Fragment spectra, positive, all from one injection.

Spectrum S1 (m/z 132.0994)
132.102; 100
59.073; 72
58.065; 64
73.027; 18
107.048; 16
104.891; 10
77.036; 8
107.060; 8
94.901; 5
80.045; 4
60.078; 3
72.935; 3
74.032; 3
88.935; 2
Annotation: Neutral losses: C3H9N to 73.027. Small ions: 73.027 C3H5O2+, 58.065 C3H8N+. It comes off at 0.2 min.

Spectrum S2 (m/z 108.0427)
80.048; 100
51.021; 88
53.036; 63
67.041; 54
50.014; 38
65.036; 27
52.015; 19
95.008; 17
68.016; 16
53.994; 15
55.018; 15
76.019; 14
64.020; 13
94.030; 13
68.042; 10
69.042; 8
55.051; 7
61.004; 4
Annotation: Neutral losses: CO to 80.048, HNCO to 65.036. Small ions: 64.020 C4H2N+, 55.018 C3H3O+. It comes off at 0.4 min.

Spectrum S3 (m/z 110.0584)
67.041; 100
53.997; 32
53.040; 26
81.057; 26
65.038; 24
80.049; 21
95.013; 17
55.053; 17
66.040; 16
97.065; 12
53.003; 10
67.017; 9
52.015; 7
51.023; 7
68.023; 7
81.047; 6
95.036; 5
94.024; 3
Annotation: Likely formula C6H7NO ([M+H]+, ion C6H8NO+). Class: Pyridines and derivatives. A better scan would help confirm this. It comes off at 0.4 min.
Ranked candidates for C6H7NO [M+H]+: 0.32 6-Methyl-3-hydroxypyridine, Cc1ccc(O)cn1; 0.68 none of these
Peak assignments: 80.049: C5H6N+ loss of CH2O; 67.017: C4H3O+ loss of C2H5N; 65.038: C5H5+ loss of CH3NO; 55.053: C4H7+ loss of C2HNO; 53.997: C2NO+ loss of C4H8; 53.003: C3HO+ loss of C3H7N; 51.023: C4H3+ loss of C2H5NO

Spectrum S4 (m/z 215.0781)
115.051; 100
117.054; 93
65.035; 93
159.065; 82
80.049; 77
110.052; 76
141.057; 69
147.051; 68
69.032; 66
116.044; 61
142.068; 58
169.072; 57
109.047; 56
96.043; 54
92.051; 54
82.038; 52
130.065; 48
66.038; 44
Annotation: Neutral losses: CH2O2 to 169.072. Small ions: 82.038 C3H4N3+. It comes off at 0.5 min.

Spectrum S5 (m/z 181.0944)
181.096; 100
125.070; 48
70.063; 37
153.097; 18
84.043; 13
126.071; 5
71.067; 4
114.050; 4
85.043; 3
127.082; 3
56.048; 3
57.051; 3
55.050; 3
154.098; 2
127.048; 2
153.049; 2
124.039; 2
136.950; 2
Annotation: Small ions: 70.063 C4H8N+, 56.048 C3H6N+. It comes off at 0.5 min.

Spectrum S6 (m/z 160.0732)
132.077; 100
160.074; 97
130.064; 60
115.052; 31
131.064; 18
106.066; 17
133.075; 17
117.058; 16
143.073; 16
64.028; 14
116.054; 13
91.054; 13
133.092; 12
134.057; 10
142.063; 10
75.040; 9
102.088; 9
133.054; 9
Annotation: Best ion formula, uncertain: C8H11NNaO+. A better scan would help confirm this. It comes off at 0.5 min.
Peak assignments: 160.074: C8H11NNaO+ (precursor); 142.063: C8H9NNa+ loss of H2O; 134.057: C6H9NNaO+ loss of C2H2; 132.077: C7H11NNa+ loss of CO; 130.064: C7H9NNa+ loss of CH2O; 106.066: C7H8N+ loss of CH3NaO; 91.054: C7H7+ loss of CH4NNaO

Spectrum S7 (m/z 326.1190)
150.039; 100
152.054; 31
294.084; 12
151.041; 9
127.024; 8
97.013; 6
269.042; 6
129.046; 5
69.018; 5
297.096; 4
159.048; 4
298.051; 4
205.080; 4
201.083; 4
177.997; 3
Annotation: Best ion formula, uncertain: C15H20NO7+. A better scan would help confirm this. It comes off at 0.6 min.
Peak assignments: 297.096: C14H17O7+ loss of CH3N; 152.054: C4H10NO5+; 150.039: C4H8NO5+; 127.024: C2H7O6+; 97.013: CH5O5+

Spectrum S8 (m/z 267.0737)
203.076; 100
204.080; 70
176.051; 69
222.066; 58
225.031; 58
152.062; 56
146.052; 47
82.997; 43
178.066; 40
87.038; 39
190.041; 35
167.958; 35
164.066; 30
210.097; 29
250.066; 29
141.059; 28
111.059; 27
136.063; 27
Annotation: Best ion formula, uncertain: C10H16N2NaO3S+. A better scan would help confirm this. It comes off at 0.6 min.
Ranked candidates for C10H16N2O3S [M+Na]+: 0.22 Cyclo(L-Pro-OMet), C[S+]([O-])CCC1NC(=O)C2CCCN2C1=O; 0.78 none of these
Peak assignments: 225.031: C7H10N2NaO3S+ loss of C3H6; 203.076: C9H12N2NaO2+ loss of CH4OS; 178.066: C8H13NNaS+ loss of C2H3NO3; 164.066: C7H11NNaO2+

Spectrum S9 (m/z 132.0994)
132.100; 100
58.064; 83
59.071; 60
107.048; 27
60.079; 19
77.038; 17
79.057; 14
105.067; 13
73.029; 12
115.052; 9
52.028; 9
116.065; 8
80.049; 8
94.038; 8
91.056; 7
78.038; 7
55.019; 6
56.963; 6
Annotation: Small ions: 60.079 C3H10N+, 58.064 C3H8N+. It comes off at 0.6 min.

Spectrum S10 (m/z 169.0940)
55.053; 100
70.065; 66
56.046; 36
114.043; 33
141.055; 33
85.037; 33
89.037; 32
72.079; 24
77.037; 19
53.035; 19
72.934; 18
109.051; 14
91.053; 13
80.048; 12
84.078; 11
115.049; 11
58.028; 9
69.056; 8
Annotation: Small ions: 70.065 C4H8N+, 58.028 C2H4NO+, 55.053 C4H7+. It comes off at 0.7 min.

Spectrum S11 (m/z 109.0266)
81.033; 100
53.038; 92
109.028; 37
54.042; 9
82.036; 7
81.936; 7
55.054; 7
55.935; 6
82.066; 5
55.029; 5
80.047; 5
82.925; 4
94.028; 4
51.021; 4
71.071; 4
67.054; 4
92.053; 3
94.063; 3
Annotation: Likely formula C6H4O2 ([M+H]+, ion C6H5O2+). It comes off at 0.7 min.
Peak assignments: 109.028: C6H5O2+ (precursor); 81.033: C5H5O+ loss of CO; 53.038: C4H5+ loss of C2O2

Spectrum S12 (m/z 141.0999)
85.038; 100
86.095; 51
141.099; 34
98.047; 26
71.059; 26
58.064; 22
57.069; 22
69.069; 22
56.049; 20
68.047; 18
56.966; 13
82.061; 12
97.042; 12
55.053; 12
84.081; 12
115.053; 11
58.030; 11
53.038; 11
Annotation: Neutral losses: C4H8 to 85.038. Small ions: 86.095 C5H12N+, 71.059 C3H7N2+, 69.069 C5H9+, 58.064 C3H8N+, 57.069 C4H9+, 56.049 C3H6N+, 55.053 C4H7+. It comes off at 0.7 min.

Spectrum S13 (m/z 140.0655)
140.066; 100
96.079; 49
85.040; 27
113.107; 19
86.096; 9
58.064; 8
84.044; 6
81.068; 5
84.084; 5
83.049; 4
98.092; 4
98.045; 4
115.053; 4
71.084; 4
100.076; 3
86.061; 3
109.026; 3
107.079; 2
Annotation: Small ions: 58.064 C3H8N+. It comes off at 0.8 min.

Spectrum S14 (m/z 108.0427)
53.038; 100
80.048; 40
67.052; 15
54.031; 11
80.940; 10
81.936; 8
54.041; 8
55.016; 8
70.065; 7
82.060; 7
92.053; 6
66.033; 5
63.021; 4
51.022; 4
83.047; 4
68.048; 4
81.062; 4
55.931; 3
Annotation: Neutral losses: CO to 80.048. Small ions: 55.016 C3H3O+. It comes off at 0.8 min.

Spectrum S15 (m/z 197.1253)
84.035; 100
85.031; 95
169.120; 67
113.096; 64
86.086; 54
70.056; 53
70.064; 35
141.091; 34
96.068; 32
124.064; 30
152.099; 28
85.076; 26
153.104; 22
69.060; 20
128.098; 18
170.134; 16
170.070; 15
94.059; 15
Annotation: Small ions: 85.076 C4H9N2+, 70.064 C4H8N+. It comes off at 0.9 min.

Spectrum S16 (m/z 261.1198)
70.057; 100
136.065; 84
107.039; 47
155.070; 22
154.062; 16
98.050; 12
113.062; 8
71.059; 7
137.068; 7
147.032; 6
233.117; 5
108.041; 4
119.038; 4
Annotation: Ion formula C14H17N2O3+; adduct and structure open. A better scan would help confirm this. Much of the strong signal is not assigned to this ion. It comes off at 0.9 min.

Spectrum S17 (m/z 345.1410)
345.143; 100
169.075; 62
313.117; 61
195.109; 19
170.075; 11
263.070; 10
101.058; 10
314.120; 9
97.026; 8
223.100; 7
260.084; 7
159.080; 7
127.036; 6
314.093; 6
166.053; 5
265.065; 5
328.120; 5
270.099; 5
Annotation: Likely formula C18H20N2O5 ([M+H]+, ion C18H21N2O5+). A better scan would help confirm this. It comes off at 1.0 min.
Peak assignments: 345.143: C18H21N2O5+ (precursor); 328.120: C18H18NO5+ loss of NH3; 313.117: C17H17N2O4+ loss of CH4O; 263.070: C17H11O3+ loss of CH10N2O2; 169.075: C11H9N2+; 159.080: C11H11O+; 101.058: C5H9O2+

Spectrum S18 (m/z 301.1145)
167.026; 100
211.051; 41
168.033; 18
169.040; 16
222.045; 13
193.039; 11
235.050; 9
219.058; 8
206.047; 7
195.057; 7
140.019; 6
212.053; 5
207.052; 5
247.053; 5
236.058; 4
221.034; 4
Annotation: Best ion formula, uncertain: C16H17N2O4+. A better scan would help confirm this. Much of the strong signal is not assigned to this ion. It comes off at 1.1 min.

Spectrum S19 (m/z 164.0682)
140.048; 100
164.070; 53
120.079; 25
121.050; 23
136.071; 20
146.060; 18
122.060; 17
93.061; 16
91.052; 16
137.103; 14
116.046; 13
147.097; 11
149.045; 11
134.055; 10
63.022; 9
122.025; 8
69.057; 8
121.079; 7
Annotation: Best ion formula, uncertain: C9H10NO2+. A better scan would help confirm this. Much of the strong signal is not assigned to this ion. It comes off at 1.1 min.

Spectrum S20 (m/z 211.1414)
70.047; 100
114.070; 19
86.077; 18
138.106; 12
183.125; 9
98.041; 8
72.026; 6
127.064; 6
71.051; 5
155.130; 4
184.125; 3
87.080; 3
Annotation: Ion formula C11H19N2O2+; adduct and structure open. A better scan would help confirm this. Much of the strong signal is not assigned to this ion. It comes off at 1.2 min.

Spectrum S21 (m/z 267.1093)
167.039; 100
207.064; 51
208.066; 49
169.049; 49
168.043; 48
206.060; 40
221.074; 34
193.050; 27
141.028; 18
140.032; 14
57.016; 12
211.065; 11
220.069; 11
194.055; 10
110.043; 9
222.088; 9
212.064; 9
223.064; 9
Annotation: Best ion formula, uncertain: C16H15N2O2+. A better scan would help confirm this. Much of the strong signal is not assigned to this ion. It comes off at 1.3 min.

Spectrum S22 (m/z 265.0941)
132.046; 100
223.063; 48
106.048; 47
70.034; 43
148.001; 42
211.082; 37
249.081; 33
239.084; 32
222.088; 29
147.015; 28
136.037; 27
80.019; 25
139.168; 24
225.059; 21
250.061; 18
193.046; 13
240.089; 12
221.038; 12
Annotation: Best ion formula, uncertain: C16H13N2O2+. A better scan would help confirm this. It comes off at 1.3 min.

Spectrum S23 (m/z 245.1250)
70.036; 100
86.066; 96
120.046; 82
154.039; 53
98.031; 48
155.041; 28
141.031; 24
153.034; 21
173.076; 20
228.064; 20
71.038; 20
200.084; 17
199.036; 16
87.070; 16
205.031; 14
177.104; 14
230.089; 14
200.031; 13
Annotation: Best ion formula, uncertain: C14H17N2O2+. A better scan would help confirm this. Much of the strong signal is not assigned to this ion. It comes off at 1.3 min.

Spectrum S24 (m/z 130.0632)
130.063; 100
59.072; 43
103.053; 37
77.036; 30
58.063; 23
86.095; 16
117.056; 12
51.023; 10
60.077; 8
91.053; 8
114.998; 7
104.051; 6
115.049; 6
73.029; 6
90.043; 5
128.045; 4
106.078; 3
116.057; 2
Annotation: Neutral losses: HCN to 103.053. Small ions: 73.029 C3H5O2+, 51.023 C4H3+. It comes off at 1.3 min.

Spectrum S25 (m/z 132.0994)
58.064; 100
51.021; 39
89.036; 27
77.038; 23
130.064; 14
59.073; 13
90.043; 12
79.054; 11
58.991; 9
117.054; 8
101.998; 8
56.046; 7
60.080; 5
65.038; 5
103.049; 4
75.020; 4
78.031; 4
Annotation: Small ions: 58.064 C3H8N+. It comes off at 1.4 min.

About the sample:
Source: Antarctic bacteria
Instrument: Agilent QTOF
Study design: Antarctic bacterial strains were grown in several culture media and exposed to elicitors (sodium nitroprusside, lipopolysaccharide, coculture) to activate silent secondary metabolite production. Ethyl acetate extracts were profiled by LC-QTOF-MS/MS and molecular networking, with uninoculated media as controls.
Medium: SBD
Treatment: sodium nitroprusside (SNP)
Data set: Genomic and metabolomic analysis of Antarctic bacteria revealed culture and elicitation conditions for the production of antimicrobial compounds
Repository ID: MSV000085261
